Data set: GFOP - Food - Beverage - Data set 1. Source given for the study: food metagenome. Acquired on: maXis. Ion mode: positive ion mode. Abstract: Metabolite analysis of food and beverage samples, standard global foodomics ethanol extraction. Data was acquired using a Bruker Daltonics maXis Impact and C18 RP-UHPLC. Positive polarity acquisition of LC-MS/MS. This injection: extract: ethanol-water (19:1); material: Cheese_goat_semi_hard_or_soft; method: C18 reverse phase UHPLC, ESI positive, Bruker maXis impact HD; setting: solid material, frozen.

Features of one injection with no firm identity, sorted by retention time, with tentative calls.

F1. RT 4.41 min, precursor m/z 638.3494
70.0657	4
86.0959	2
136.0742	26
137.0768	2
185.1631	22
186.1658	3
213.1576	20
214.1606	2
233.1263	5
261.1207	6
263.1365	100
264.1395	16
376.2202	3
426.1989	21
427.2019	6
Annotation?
Best ion formula, uncertain: C34H48N5O7+. A better scan would help confirm this. (p = 0.75)

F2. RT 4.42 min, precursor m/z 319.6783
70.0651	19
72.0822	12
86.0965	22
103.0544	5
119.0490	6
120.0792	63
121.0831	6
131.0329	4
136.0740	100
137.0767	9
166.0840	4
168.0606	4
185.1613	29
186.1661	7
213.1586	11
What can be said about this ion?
Fragments with one fitting formula: 86.0965 C5H12N+, 70.0651 C4H8N+. Often a marker: 86.0965 (leucine or isoleucine immonium), 70.0651 (proline immonium); isomers are possible.

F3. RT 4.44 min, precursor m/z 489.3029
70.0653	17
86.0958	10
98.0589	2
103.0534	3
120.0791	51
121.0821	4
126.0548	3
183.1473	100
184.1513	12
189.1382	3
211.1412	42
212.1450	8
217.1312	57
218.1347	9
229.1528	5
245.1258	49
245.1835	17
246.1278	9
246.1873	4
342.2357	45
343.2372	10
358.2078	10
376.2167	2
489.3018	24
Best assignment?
Best ion formula, uncertain: C26H41N4O5+. A better scan would help confirm this. (p = 0.73).
Fragment ions: 70.0653 = C4H8N+; 86.0958 = C5H12N+; 211.1412 = C6H19N4O4+; 229.1528 = C11H21N2O3+; 342.2357 = C17H32N3O4+; 489.3018 = C26H41N4O5+ precursor

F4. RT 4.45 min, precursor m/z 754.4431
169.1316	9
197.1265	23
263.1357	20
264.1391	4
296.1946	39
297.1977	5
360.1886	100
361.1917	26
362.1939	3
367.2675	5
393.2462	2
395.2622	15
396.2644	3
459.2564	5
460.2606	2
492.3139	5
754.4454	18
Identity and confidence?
Best ion formula, uncertain: C39H60N7O8+. (p = 0.69).
Possible structures for C39H59N7O8 [M+H]+ (probability): CC(C)C(NC(=O)C1CCCN1)C(=O)NC(C(=O)NC(C(=O)N1CCCC1C(=O)N1CCCC1C(=O)NC(Cc1ccccc1)C(=O)O)C(C)C)C(C)C (in silico), p=0.07; CC(C)C(N)C(=O)N1CCCC1C(=O)NC(C(=O)NC(C(=O)N1CCCC1C(=O)N1CCCC1C(=O)NC(Cc1ccccc1)C(=O)O)C(C)C)C(C)C (in silico), p=0.03; not listed, p=0.90
Fragment ions: 197.1265 = C8H15N5O+•; 754.4454 = C39H60N7O8+ precursor

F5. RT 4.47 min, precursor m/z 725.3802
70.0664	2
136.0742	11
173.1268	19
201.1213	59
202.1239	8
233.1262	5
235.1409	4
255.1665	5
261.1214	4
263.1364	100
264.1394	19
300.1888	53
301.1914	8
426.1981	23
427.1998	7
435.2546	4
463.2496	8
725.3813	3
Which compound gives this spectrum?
Likely formula C37H52N6O9 ([M+H]+, ion C37H53N6O9+). A better scan would help confirm this. (p = 0.82).
Fragment ions: 255.1665 = C8H23N4O5+; 300.1888 = C9H26N5O6+; 426.1981 = C18H28N5O7+; 725.3813 = C37H53N6O9+ precursor

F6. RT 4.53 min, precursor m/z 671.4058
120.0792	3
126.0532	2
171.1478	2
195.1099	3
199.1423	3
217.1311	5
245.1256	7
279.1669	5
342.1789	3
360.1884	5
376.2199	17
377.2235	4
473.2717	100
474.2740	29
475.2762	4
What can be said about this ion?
Tentatively CC(C)CC(NC(=O)C(Cc1ccccc1)NC(=O)C1CCCN1C(=O)C1CCCN1C(=O)C(NC(=O)C(N)C(C)C)C(C)C)C(=O)O or a related isomer (C35H54N6O7, [M+H]+). (p = 0.58).
Possible structures for C35H54N6O7 [M+H]+ (probability): CC(C)CC(NC(=O)C(Cc1ccccc1)NC(=O)C1CCCN1C(=O)C1CCCN1C(=O)C(NC(=O)C(N)C(C)C)C(C)C)C(=O)O, p=0.58; CCC(C)C(NC(=O)C(Cc1ccccc1)NC(=O)C1CCCN1C(=O)C1CCCN1C(=O)C(NC(=O)C(N)C(C)C)C(C)C)C(=O)O (in silico), p=0.05; not listed, p=0.37
Fragment ions: 279.1669 = C10H23N4O5+

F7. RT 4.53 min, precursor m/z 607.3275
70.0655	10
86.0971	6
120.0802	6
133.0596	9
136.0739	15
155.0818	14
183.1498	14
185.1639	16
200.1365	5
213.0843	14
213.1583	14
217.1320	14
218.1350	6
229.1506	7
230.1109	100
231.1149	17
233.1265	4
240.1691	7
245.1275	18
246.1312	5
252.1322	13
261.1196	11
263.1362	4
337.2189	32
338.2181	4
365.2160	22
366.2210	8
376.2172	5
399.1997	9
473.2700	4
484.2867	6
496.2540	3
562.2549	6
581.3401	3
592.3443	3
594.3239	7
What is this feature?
Fragments with one fitting formula: 120.0802 C8H10N+, 86.0971 C5H12N+, 70.0655 C4H8N+.

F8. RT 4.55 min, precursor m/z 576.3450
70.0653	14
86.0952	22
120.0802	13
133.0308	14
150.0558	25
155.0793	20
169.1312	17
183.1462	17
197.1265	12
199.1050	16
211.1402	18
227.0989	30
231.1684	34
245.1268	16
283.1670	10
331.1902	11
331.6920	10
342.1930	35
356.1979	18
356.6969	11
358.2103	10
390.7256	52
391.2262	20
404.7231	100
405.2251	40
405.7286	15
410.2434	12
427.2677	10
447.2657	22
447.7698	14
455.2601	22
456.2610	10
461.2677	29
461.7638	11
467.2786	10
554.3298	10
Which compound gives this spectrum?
Fragments with one fitting formula: 120.0802 C8H10N+, 86.0952 C5H12N+, 70.0653 C4H8N+. Often a marker: 86.0952 (leucine or isoleucine immonium); isomers are possible.

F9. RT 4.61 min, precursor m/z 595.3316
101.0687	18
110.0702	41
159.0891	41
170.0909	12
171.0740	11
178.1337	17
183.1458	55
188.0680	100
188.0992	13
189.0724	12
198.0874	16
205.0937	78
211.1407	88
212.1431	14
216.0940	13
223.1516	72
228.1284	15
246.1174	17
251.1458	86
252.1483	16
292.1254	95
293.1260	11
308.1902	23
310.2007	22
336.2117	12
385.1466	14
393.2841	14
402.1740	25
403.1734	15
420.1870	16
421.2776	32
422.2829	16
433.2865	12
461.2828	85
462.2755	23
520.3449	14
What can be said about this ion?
No confident match or formula.

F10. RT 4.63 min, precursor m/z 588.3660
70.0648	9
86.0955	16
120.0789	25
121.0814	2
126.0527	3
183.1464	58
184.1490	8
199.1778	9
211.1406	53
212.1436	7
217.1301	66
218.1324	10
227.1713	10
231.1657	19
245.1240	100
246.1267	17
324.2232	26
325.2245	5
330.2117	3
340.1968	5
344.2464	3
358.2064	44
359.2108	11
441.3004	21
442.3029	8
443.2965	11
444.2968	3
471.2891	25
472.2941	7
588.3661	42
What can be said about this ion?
Fragments with one fitting formula: 86.0955 C5H12N+, 70.0648 C4H8N+. Often a marker: 86.0955 (leucine or isoleucine immonium); isomers are possible.

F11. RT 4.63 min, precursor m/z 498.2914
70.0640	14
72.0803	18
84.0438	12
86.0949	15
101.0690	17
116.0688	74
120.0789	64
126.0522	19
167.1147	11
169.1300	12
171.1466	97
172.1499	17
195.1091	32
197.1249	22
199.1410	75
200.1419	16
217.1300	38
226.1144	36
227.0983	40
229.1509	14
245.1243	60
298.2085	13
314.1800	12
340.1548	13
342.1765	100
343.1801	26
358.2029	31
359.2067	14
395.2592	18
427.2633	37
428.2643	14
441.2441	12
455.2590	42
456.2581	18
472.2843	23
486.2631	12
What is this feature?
Fragments with one fitting formula: 84.0438 C4H6NO+, 72.0803 C4H10N+, 70.0640 C4H8N+.

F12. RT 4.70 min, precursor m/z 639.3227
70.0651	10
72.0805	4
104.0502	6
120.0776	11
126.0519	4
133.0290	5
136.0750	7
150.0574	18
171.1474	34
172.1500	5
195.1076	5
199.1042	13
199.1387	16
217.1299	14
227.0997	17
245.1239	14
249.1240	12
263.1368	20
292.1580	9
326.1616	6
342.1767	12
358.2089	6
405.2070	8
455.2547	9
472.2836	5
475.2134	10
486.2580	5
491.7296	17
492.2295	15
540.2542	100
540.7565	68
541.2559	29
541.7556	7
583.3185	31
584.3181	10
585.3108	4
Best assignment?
Fragments with one fitting formula: 104.0502 C7H6N+, 70.0651 C4H8N+.

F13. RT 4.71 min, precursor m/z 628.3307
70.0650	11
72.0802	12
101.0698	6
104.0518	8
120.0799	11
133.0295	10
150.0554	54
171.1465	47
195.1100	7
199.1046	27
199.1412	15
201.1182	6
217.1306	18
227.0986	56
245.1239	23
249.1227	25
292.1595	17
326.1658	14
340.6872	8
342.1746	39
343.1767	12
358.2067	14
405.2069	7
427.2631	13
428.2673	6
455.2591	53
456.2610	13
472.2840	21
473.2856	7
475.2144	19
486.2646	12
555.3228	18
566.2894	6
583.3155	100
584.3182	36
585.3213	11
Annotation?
Fragments with one fitting formula: 101.0698 C4H9N2O+, 72.0802 C4H10N+, 70.0650 C4H8N+.

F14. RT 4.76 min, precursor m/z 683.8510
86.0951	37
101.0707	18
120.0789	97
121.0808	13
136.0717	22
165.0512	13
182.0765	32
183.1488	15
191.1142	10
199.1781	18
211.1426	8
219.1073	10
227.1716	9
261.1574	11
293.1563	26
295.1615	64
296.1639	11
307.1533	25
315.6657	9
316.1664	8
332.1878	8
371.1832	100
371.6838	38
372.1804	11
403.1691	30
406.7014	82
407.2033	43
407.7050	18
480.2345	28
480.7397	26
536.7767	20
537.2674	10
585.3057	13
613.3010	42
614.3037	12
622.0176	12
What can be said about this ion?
Fragments with one fitting formula: 101.0707 C4H9N2O+, 86.0951 C5H12N+. Often a marker: 86.0951 (leucine or isoleucine immonium); isomers are possible.

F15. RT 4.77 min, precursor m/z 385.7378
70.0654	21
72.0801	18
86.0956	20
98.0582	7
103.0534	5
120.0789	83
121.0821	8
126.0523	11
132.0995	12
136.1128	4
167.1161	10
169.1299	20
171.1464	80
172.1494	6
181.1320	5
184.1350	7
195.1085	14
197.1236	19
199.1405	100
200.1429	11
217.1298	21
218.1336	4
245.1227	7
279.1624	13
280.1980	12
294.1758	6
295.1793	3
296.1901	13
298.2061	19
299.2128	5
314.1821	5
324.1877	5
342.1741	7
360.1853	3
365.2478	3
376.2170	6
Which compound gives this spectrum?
Fragments with one fitting formula: 86.0956 C5H12N+, 72.0801 C4H10N+, 70.0654 C4H8N+. Often a marker: 86.0956 (leucine or isoleucine immonium), 70.0654 (proline immonium); isomers are possible.

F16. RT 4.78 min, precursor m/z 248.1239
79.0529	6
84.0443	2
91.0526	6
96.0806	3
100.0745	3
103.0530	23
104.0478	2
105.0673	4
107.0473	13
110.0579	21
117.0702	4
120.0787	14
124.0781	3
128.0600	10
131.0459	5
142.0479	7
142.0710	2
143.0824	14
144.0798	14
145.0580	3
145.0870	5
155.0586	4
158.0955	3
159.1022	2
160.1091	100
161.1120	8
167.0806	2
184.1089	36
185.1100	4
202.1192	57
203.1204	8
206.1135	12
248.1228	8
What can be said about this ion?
Neutral losses: C2H2O to 206.1135, CH2O2 to 202.1192, CH2O2 + H2O to 184.1089. Tentative formulas, best first: C9H18N3O5+, score 0.47.
